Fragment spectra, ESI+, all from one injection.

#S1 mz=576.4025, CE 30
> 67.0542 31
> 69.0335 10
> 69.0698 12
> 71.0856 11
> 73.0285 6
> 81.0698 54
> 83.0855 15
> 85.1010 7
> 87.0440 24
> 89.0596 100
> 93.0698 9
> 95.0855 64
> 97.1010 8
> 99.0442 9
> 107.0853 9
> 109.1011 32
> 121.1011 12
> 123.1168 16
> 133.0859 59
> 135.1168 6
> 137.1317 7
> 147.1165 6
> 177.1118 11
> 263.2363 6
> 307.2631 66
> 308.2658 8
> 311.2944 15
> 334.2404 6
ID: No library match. Candidate ion formulas, none certain: C30H59NO7P+ 0.83. Top candidate: [M+H]+ of C30H58NO7P. Assuming C30H59NO7P+: fragment formulas: 311.2944 C20H39O2+, 307.2631 C20H35O2+, 263.2363 C18H31O+, 147.1165 C11H15+, 137.1317 C10H17+, 135.1168 C10H15+, 123.1168 C9H15+, 121.1011 C9H13+, 109.1011 C8H13+, 107.0853 C8H11+, 99.0442 C5H7O2+, 97.1010 C7H13+, 95.0855 C7H11+, 93.0698 C7H9+, 87.0440 C4H7O2+, 85.1010 C6H13+, 83.0855 C6H11+, 81.0698 C6H9+, 73.0285 C3H5O2+, 71.0856 C5H11+, 69.0698 C5H9+, 69.0335 C4H5O+, 67.0542 C5H7+. The spectrum may be mixed. Observed at 6.8 min.

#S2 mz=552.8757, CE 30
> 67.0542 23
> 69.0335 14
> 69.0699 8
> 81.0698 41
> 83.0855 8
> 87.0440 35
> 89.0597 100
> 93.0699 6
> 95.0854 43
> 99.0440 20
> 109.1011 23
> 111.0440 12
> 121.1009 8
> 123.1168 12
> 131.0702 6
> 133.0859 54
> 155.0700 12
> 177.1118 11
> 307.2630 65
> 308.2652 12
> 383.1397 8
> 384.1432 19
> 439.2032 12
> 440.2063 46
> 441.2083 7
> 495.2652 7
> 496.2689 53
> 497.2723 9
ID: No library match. Formula: undetermined. Low-mass fragments fit 155.0700 C8H11O3+, 133.0859 C6H13O3+, 131.0702 C6H11O3+, 123.1168 C9H15+, 121.1009 C9H13+, 111.0440 C6H7O2+, 109.1011 C8H13+, 99.0440 C5H7O2+, 95.0854 C7H11+, 93.0699 C7H9+, 89.0597 C4H9O2+, 87.0440 C4H7O2+, 83.0855 C6H11+, 81.0698 C6H9+, 69.0699 C5H9+, 69.0335 C4H5O+, 67.0542 C5H7+. Often a marker: 133.0859 (polyethylene glycol unit), 89.0597 (polyethylene glycol unit); isomers are possible. The spectrum may be mixed. Observed at 6.8 min.

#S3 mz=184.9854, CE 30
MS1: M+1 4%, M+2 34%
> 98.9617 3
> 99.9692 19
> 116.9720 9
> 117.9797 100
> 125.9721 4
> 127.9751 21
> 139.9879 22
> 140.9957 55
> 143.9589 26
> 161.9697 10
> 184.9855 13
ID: Likely inorganic or metal-containing ion. Observed at 6.8 min.

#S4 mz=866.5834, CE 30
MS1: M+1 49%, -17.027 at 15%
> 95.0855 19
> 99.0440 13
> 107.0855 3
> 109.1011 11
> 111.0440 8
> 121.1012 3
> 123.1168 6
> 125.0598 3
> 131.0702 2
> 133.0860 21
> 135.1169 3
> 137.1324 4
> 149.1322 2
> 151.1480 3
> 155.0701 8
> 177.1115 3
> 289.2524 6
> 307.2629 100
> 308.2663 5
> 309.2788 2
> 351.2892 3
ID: Best ion formula, uncertain: C44H84NO15+. Observed at 6.8 min.
Assigned peaks: m/z 95.0855 C7H11+; m/z 99.0440 C5H7O2+; m/z 109.1011 C8H13+; m/z 111.0440 C6H7O2+; m/z 123.1168 C9H15+; m/z 133.0860 C6H13O3+; m/z 137.1324 C10H17+; m/z 155.0701 C8H11O3+; m/z 289.2524 C20H33O+; m/z 307.2629 C20H35O2+

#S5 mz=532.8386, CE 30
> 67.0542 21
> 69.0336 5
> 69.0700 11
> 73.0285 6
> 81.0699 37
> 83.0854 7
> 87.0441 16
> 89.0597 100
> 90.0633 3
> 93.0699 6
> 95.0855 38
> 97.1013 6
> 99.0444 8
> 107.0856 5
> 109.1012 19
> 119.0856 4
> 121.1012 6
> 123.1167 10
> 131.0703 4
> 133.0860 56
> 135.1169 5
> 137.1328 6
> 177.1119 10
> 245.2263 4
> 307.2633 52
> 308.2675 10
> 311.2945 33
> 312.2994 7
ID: Likely multiply charged ion. This ion alone may not settle the call. The spectrum may be mixed. Observed at 6.8 min.

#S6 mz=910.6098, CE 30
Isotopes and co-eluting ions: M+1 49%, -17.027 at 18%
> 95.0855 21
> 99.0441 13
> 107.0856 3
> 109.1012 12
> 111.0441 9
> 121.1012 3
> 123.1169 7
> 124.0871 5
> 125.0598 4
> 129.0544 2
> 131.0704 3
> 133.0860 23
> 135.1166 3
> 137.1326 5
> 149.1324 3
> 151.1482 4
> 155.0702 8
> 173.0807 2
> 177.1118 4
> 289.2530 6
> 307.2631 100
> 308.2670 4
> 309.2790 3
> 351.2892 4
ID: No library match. Formula: undetermined. Low-mass fragments fit 155.0702 C8H11O3+, 137.1326 C10H17+, 133.0860 C6H13O3+, 124.0871 C6H10N3+, 123.1169 C9H15+, 111.0441 C6H7O2+, 109.1012 C8H13+, 99.0441 C5H7O2+, 95.0855 C7H11+. Often a marker: 133.0860 (polyethylene glycol unit); isomers are possible. Observed at 6.8 min.

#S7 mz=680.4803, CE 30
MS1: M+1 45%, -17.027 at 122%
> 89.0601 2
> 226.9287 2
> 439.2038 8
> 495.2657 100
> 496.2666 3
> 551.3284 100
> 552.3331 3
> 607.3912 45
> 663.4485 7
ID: [M+NH4]+ of C42H63O4P; best candidate, uncertain: Tris(2,4-di-tert-butylphenyl)phosphate, CC(C)(C)c1ccc(OP(=O)(Oc2ccc(C(C)(C)C)cc2C(C)(C)C)Oc2ccc(C(C)(C)C)cc2C(C)(C)C)c(C(C)(C)C)c1. Observed at 6.8 min.
Assigned peaks: m/z 439.2038 C26H32O4P+; m/z 495.2657 C30H40O4P+; m/z 551.3284 C34H48O4P+; m/z 607.3912 C38H56O4P+ loss of C4H11N
Structure candidates for C42H63O4P [M+NH4]+, most likely first: Tris(2,4-di-tert-butylphenyl)phosphate, CC(C)(C)c1ccc(OP(=O)(Oc2ccc(C(C)(C)C)cc2C(C)(C)C)Oc2ccc(C(C)(C)C)cc2C(C)(C)C)c(C(C)(C)C)c1, p=0.63; other, p=0.37

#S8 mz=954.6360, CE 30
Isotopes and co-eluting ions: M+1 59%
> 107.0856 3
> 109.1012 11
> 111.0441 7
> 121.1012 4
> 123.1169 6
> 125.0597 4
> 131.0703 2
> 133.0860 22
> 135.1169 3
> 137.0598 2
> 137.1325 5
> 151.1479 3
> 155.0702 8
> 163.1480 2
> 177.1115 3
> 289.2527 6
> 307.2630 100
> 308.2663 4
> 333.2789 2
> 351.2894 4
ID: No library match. Formula: undetermined. Low-mass fragments fit 155.0702 C8H11O3+, 133.0860 C6H13O3+, 123.1169 C9H15+, 111.0441 C6H7O2+, 109.1012 C8H13+. Often a marker: 133.0860 (polyethylene glycol unit); isomers are possible. Observed at 6.8 min.

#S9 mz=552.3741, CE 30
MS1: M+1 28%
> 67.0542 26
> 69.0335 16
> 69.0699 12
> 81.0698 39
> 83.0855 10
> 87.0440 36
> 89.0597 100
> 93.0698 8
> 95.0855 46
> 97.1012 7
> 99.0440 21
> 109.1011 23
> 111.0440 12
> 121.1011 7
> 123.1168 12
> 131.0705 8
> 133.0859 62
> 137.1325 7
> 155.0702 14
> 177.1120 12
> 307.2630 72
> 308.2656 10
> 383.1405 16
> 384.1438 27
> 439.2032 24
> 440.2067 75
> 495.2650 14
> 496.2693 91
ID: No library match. Formula: undetermined. Low-mass fragments fit 155.0702 C8H11O3+, 137.1325 C10H17+, 133.0859 C6H13O3+, 131.0705 C6H11O3+, 123.1168 C9H15+, 121.1011 C9H13+, 111.0440 C6H7O2+, 109.1011 C8H13+, 99.0440 C5H7O2+, 97.1012 C7H13+, 95.0855 C7H11+, 93.0698 C7H9+, 89.0597 C4H9O2+, 87.0440 C4H7O2+, 83.0855 C6H11+, 81.0698 C6H9+, 69.0699 C5H9+, 69.0335 C4H5O+, 67.0542 C5H7+. Often a marker: 133.0859 (polyethylene glycol unit), 89.0597 (polyethylene glycol unit); isomers are possible. Observed at 6.7 min.

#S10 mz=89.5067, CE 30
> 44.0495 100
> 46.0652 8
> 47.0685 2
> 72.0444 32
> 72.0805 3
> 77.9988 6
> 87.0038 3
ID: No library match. Formula: undetermined. Observed at 6.8 min.

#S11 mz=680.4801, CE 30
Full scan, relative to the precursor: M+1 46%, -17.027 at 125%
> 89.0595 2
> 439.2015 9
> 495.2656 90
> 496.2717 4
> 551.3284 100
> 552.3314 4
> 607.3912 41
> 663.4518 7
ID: [M+NH4]+ of C42H63O4P; best candidate, uncertain: Tris(2,4-di-tert-butylphenyl)phosphate, CC(C)(C)c1ccc(OP(=O)(Oc2ccc(C(C)(C)C)cc2C(C)(C)C)Oc2ccc(C(C)(C)C)cc2C(C)(C)C)c(C(C)(C)C)c1. Observed at 6.8 min.
Assigned peaks: m/z 495.2656 C30H40O4P+; m/z 551.3284 C34H48O4P+; m/z 607.3912 C38H56O4P+ loss of C4H11N; m/z 663.4518 C42H64O4P+ loss of NH3
Structure candidates for C42H63O4P [M+NH4]+, most likely first: Tris(2,4-di-tert-butylphenyl)phosphate, CC(C)(C)c1ccc(OP(=O)(Oc2ccc(C(C)(C)C)cc2C(C)(C)C)Oc2ccc(C(C)(C)C)cc2C(C)(C)C)c(C(C)(C)C)c1, p=0.63; other, p=0.37

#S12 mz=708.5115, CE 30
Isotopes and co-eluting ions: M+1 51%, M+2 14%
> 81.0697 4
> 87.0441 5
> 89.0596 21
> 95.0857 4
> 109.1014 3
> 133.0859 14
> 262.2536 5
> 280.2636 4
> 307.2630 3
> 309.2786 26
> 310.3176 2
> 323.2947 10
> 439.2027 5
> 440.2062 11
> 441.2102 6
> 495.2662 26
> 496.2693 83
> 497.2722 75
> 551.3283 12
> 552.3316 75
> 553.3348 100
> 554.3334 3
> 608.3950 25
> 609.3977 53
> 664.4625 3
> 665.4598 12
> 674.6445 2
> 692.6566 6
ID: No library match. Formula: undetermined. Low-mass fragments fit 133.0859 C6H13O3+, 89.0596 C4H9O2+, 87.0441 C4H7O2+. Often a marker: 89.0596 (polyethylene glycol unit); isomers are possible. Observed at 6.7 min.

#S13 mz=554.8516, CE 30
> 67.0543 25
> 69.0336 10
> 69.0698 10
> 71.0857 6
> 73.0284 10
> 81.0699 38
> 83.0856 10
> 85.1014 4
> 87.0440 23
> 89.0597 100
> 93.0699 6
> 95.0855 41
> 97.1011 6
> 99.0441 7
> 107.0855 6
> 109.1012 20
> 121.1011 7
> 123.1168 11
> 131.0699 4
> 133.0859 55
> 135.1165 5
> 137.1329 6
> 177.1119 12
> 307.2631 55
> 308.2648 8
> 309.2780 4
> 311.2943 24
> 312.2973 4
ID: Likely multiply charged ion. This ion alone may not settle the call. The spectrum may be mixed. Observed at 6.8 min.

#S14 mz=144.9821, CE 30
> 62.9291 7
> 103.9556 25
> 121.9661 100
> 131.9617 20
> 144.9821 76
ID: Likely inorganic or metal-containing ion. Observed at 6.8 min.

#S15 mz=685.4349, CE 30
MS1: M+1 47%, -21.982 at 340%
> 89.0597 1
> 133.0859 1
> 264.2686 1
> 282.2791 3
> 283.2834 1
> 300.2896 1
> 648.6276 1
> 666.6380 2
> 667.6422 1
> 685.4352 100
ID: Ion formula C42H63NaO4P+; adduct and structure open. This ion alone may not settle the call. Observed at 6.8 min.

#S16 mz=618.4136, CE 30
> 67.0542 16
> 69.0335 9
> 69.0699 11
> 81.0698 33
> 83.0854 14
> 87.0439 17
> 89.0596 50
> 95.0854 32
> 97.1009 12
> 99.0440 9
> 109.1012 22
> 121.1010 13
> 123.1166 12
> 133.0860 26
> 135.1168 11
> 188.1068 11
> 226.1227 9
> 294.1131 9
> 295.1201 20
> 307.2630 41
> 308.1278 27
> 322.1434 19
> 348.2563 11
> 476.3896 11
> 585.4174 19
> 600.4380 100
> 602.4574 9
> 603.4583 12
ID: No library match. Formula: undetermined. Low-mass fragments fit 135.1168 C10H15+, 133.0860 C6H13O3+, 123.1166 C9H15+, 121.1010 C9H13+, 109.1012 C8H13+, 99.0440 C5H7O2+, 97.1009 C7H13+, 95.0854 C7H11+, 89.0596 C4H9O2+, 87.0439 C4H7O2+, 83.0854 C6H11+, 81.0698 C6H9+, 69.0699 C5H9+, 69.0335 C4H5O+, 67.0542 C5H7+. Often a marker: 133.0860 (polyethylene glycol unit), 89.0596 (polyethylene glycol unit); isomers are possible. The spectrum may be mixed. Observed at 6.8 min.

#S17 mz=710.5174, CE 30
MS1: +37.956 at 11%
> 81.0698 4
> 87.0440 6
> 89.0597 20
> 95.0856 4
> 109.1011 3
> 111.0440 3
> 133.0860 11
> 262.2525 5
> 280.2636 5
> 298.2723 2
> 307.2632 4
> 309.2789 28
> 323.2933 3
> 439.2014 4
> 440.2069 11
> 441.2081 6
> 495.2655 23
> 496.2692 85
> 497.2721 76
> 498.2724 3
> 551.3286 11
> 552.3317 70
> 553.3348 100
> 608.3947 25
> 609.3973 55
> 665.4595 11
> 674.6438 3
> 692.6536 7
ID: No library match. Formula: undetermined. Precursor loses C2H7N to 665.4595. Low-mass fragments fit 133.0860 C6H13O3+, 89.0597 C4H9O2+, 87.0440 C4H7O2+. Often a marker: 89.0597 (polyethylene glycol unit); isomers are possible. Observed at 6.8 min.

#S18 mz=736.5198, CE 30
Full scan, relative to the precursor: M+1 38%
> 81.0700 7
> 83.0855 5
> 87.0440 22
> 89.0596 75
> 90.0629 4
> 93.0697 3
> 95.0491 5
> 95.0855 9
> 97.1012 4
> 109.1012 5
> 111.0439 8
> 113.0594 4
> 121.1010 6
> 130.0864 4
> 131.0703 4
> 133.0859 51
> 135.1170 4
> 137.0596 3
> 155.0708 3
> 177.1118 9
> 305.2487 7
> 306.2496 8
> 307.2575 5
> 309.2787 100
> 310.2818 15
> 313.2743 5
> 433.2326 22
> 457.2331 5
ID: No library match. Formula: undetermined. Low-mass fragments fit 133.0859 C6H13O3+, 121.1010 C9H13+, 111.0439 C6H7O2+, 109.1012 C8H13+, 95.0855 C7H11+, 89.0596 C4H9O2+, 87.0440 C4H7O2+, 83.0855 C6H11+, 81.0700 C6H9+. Often a marker: 133.0859 (polyethylene glycol unit), 89.0596 (polyethylene glycol unit); isomers are possible. Observed at 6.8 min.

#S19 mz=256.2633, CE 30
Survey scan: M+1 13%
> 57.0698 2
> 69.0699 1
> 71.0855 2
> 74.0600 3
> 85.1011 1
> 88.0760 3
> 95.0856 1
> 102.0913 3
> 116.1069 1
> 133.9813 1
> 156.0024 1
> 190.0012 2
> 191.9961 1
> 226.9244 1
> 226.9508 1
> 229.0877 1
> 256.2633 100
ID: [M+H]+ of C16H33NO; probably Palmitamide, CCCCCCCCCCCCCCCC(N)=O or a near isomer. Class: Fatty Acyls. Observed at 6.8 min.
Assigned peaks: m/z 57.0698 C4H9+; m/z 69.0699 C5H9+; m/z 71.0855 C5H11+; m/z 74.0600 C3H8NO+; m/z 85.1011 C6H13+; m/z 88.0760 C4H10NO+; m/z 95.0856 C7H11+; m/z 102.0913 C5H12NO+; m/z 116.1069 C6H14NO+; m/z 256.2633 precursor
Structure candidates for C16H33NO [M+H]+, most likely first: Palmitamide, CCCCCCCCCCCCCCCC(N)=O, p=0.83; other, p=0.17

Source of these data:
Sample origin: Lacticaseibacillus casei
Acquired on: Thermo Orbitrap Exploris 120
Method: positive ion mode, reversed phase
Medium: MRS
Genotype: evolved strain
Material: bacterial cells
Time: 2 hours
Dose: 1.5 mM
Treatment: hydrogen peroxide oxidative stress
Dataset: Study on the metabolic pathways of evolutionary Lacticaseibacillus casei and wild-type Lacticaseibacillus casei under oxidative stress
